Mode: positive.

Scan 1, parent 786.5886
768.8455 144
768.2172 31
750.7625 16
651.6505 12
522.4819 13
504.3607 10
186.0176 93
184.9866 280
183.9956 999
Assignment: Best ion formula, uncertain: C44H83NO8P+. What was isolated is the M+2 isotope of that ion. Retention time: 19.6 min.

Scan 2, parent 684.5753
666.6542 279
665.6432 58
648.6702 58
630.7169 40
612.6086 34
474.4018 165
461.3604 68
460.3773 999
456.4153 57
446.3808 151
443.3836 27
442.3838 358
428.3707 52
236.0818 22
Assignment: Composition C40H78NO7+; not identified further. This scan alone may not settle the call. Retention time: 19.7 min.

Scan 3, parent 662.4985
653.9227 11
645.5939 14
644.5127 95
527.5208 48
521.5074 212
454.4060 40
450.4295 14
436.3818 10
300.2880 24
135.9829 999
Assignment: Likely inorganic or metal-containing ion. Retention time: 19.8 min.

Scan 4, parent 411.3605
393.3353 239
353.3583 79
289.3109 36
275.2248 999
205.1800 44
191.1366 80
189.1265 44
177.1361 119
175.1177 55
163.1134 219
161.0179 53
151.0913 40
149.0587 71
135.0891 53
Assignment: Composition C29H47O+; not identified further. This scan alone may not settle the call. Some main peaks are unassigned, so the spectrum may be mixed. Retention time: 19.8 min.

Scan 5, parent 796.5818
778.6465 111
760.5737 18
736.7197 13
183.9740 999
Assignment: Best ion formula, uncertain: C45H83NO8P+. Some main peaks are unassigned, so the spectrum may be mixed. Retention time: 19.8 min.

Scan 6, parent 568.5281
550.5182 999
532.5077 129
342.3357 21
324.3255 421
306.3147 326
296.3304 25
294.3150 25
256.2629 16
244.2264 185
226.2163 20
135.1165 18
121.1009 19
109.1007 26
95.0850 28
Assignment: Tentatively the lipid Cer 35:1;O3 (C35H69NO4, [M+H]+). Retention time: 19.8 min.
Peaks: 244.2264 C14H30NO2+ | 306.3147 C21H40N+ | 324.3255 C21H42NO+ | 532.5077 C35H66NO2+ loss of 2 H2O | 550.5182 C35H68NO3+ loss of H2O

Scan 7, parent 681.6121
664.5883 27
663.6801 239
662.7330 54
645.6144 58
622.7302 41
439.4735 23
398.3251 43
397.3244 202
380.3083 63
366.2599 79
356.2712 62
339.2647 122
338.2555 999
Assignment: Ranked ion formulas (unconfirmed): C41H81N2O5+, score 0.54. Retention time: 19.9 min.

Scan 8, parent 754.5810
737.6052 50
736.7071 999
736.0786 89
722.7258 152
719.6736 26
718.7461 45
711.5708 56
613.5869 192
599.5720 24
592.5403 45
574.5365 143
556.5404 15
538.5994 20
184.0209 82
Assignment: Best ion formula, uncertain: C43H80NO9+. Another ion of the same compound would help confirm this. Some main peaks are unassigned, so the spectrum may be mixed. Retention time: 19.9 min.

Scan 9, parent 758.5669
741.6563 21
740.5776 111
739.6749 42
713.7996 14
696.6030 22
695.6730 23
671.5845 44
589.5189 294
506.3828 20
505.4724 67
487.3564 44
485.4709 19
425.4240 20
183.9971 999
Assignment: Composition C42H81NO8P+; not identified further. Some main peaks are unassigned, so the spectrum may be mixed. Retention time: 20.0 min.

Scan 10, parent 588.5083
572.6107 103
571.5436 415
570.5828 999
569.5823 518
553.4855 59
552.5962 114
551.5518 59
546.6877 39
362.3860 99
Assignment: Likely inorganic or metal-containing ion. Retention time: 20.1 min.

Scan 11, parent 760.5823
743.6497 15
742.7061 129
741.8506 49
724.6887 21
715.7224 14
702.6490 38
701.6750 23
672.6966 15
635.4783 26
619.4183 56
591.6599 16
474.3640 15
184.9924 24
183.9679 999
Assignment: Composition C42H83NO8P+; not identified further. This scan alone may not settle the call. Some main peaks are unassigned, so the spectrum may be mixed. Retention time: 20.1 min.

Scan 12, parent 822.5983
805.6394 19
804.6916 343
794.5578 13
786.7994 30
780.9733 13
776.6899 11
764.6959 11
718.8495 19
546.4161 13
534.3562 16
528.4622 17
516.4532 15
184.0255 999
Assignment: Best ion formula, uncertain: C47H85NO8P+. Retention time: 20.1 min.

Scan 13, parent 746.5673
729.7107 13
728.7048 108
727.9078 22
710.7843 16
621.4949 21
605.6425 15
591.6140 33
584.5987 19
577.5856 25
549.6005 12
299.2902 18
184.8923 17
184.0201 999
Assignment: Best ion formula, uncertain: C41H81NO8P+. Retention time: 20.1 min.

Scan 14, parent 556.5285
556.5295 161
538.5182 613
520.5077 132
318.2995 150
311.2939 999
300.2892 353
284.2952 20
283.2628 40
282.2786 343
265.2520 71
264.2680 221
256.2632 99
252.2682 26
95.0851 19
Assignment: Ion C34H70NO4+, likely [M+H]+ of C34H69NO4; structure open. Class: Sphingolipids. Retention time: 20.2 min.
Peaks: 256.2632 C16H34NO+ | 264.2680 C18H34N+ | 265.2520 C18H33O+ | 282.2786 C18H36NO+ | 300.2892 C18H38NO2+ | 311.2939 C20H39O2+ | 318.2995 C18H40NO3+ | 520.5077 C34H66NO2+ loss of 2 H2O | 538.5182 C34H68NO3+ loss of H2O | 556.5295 C34H70NO4+ (precursor)

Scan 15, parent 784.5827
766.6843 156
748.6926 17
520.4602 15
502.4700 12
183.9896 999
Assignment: Best ion formula, uncertain: C44H83NO8P+. Some main peaks are unassigned, so the spectrum may be mixed. Retention time: 20.2 min.

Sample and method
Source given for the study: soil microbial community
Instrument: LTQ Orbitrap Velos Pro
Time: 180 min after wet-up
Material: arid grassland soil
Method: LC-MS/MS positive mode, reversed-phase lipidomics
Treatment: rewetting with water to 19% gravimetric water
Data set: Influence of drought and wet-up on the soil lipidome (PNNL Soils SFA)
